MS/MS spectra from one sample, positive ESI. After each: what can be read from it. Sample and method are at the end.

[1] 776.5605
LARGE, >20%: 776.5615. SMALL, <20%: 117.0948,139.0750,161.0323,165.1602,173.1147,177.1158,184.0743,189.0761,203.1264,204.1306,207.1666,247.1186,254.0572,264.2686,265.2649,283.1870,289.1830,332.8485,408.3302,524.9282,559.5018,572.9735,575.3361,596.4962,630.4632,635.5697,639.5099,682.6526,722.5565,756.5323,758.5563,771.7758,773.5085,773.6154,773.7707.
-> Ion formula probably C45H79NO7P+. A better scan would help confirm this. Eluted at 10.9 min.

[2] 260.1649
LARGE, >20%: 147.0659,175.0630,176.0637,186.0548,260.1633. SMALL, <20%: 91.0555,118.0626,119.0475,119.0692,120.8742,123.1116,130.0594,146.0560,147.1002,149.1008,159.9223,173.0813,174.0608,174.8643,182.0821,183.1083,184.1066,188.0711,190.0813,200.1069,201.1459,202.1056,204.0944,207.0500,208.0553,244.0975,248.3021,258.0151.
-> [M+H]+ of C16H21NO2; a weak lead is 2-heptyl-3-hydroxy-4(1H)-Quinolone, CCCCCCCc1nc2ccccc2c(O)c1O or something close to it. Much of the strong signal is not assigned to this ion. Eluted at 11.9 min.

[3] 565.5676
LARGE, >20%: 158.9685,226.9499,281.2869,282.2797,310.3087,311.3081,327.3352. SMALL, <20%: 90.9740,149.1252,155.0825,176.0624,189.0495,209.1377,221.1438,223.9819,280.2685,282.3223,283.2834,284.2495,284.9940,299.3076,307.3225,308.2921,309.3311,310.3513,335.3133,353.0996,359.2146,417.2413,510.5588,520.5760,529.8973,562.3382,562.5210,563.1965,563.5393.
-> Ion formula probably C36H73N2O2+. A better scan would help confirm this. Much of the strong signal is not assigned to this ion. Eluted at 12.2 min.

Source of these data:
Source given for the study: Homo sapiens
Instrument: maXis
Study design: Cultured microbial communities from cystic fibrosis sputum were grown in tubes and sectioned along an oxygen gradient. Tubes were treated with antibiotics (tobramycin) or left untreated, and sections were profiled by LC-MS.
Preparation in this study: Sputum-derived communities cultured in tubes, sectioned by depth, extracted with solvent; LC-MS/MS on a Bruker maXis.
Material: sputum culture section
Treatment: untreated
Project: 3D WinCF Tubes
MassIVE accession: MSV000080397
